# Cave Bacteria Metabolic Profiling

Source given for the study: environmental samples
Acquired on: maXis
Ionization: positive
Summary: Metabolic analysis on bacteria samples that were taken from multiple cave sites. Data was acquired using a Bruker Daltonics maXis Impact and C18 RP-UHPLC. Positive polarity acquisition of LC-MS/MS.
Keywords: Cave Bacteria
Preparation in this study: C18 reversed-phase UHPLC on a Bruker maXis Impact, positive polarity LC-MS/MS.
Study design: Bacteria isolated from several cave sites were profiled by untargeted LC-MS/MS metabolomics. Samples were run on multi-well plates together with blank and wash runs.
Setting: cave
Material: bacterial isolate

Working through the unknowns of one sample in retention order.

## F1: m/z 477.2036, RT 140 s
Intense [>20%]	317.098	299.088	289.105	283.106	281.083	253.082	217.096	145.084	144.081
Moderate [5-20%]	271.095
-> Formula: undetermined. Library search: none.

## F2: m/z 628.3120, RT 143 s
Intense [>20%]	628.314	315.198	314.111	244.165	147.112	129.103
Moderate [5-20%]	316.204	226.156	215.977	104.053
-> Likely formula C27H45N7O8S ([M+H]+, ion C27H46N7O8S+). Class: Polypeptides. This scan alone may not settle the call. (p = 0.90).
Ranked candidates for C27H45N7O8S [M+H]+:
- CSCCC(NC(=O)C(C)NC(=O)C1CCC(=O)N1)C(=O)NC(C)C(=O)N1CCCC1C(=O)NC(CCCCN)C(=O)O (in silico) (18%)
- other (82%)
Peaks:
- 628.314: precursor
- 244.165: C11H22N3O3+
- 226.156: C11H20N3O2+
- 147.112: C6H15N2O2+
- 129.103: C6H13N2O+
- 104.053: C4H10NS+

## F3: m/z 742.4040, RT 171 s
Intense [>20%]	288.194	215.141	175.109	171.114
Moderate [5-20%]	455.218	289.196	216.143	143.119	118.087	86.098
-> Small ions: 118.087 C5H12NO2+, 86.098 C5H12N+. Often a marker: 86.098 (leucine or isoleucine immonium); isomers are possible. Formula: undetermined. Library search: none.

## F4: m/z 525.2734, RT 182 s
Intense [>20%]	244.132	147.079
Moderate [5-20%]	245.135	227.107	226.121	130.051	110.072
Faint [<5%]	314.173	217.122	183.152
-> Likely formula C23H36N6O8 ([M+H]+, ion C23H37N6O8+). Class: Polypeptides. (p = 0.87).
Ranked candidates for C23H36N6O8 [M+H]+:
- CC(C)CC(NC(=O)CNC(=O)C1CCC(=O)N1)C(=O)N1CCCC1C(=O)NC(CCC(N)=O)C(=O)O (in silico) (6%)
- CCC(C)C(NC(=O)CNC(=O)C1CCC(=O)N1)C(=O)N1CCCC1C(=O)NC(CCC(N)=O)C(=O)O (in silico) (4%)
- other (90%)
Peaks:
- 244.132: C15H18NO2+
- 227.107: C15H15O2+
- 130.051: C5H8NO3+
- 110.072: C5H8N3+

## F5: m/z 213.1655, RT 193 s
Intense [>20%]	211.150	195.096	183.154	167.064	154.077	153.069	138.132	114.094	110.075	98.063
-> Precursor loses CH2O to 183.154, C2H5NO2 to 138.132. Formula: undetermined. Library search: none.

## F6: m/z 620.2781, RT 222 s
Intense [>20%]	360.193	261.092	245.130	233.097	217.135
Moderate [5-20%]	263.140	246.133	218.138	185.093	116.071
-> Likely formula C29H41N5O8S ([M+H]+, ion C29H42N5O8S+). Class: Polypeptides. This scan alone may not settle the call. (p = 0.93).
Ranked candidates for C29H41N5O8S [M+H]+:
- CSCCC(NC(=O)C(N)CCC(=O)O)C(=O)N1CCCC1C(=O)NC(Cc1ccccc1)C(=O)N1CCCC1C(=O)O (in silico) (21%)
- other (79%)
Peaks:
- 185.093: C8H13N2O3+
- 116.071: C5H10NO2+

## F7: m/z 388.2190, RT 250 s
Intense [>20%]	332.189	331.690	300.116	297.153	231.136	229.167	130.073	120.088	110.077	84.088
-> Precursor loses C3H9NO2 to 297.153. Formula: undetermined. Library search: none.

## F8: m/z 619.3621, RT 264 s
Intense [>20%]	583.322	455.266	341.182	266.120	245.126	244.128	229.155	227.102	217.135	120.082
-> Formula: undetermined. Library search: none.

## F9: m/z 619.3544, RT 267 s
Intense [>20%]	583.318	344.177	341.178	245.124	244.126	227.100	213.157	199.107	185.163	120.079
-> Formula: undetermined. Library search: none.

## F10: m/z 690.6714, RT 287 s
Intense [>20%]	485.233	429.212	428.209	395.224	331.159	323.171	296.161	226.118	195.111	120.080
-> Formula: undetermined. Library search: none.

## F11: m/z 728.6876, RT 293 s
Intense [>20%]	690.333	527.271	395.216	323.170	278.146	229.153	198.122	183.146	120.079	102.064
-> Small ions: 102.064 C3H8N3O+. Formula: undetermined. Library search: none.

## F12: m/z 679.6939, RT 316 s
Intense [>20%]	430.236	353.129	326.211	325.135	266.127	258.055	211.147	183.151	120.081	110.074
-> Small ions: 120.081 C8H10N+. Often a marker: 120.081 (phenylalanine immonium); isomers are possible. Formula: undetermined. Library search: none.

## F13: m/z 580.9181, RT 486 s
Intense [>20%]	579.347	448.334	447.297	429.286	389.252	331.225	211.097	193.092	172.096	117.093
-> Small ions: 117.093 C6H13O2+. Formula: undetermined. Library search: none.
